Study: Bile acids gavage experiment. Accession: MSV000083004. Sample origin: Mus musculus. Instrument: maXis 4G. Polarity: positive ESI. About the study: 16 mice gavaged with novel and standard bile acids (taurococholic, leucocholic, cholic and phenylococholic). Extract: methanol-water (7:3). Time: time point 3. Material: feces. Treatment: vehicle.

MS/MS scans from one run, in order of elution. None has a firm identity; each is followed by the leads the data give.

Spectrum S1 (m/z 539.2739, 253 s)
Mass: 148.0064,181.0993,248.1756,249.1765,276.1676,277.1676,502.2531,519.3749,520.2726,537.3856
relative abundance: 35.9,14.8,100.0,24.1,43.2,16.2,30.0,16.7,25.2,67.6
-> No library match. No formula scored well.

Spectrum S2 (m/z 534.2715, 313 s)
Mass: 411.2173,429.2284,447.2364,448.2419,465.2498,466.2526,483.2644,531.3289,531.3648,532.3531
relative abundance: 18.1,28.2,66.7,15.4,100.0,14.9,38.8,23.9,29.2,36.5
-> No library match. No formula scored well.

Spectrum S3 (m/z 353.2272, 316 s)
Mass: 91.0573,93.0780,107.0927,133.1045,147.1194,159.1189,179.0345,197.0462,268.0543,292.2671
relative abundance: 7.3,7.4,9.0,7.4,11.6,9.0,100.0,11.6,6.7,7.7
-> Tentative composition C18H34NaO5+. A better scan would help confirm this.

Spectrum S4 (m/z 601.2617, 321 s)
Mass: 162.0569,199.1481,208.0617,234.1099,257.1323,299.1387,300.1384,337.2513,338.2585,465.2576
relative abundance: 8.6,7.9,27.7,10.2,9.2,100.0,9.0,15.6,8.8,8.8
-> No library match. No formula scored well.

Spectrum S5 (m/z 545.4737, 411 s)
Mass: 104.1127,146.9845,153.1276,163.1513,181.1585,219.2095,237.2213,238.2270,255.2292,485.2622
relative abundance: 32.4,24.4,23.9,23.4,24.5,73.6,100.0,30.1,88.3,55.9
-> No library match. No formula scored well.

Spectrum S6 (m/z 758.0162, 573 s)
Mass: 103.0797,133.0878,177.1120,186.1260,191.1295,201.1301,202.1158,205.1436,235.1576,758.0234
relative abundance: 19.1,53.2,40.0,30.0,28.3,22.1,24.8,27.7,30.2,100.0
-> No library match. No formula scored well.

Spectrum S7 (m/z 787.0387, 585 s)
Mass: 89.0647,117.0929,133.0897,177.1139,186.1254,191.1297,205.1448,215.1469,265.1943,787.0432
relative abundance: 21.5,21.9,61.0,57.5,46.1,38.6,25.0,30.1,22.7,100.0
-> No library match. No formula scored well.

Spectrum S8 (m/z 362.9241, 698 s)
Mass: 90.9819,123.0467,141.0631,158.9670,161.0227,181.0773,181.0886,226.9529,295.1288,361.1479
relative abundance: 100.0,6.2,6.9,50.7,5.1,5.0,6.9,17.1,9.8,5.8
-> Likely inorganic or metal-containing ion. A better scan would help confirm this.
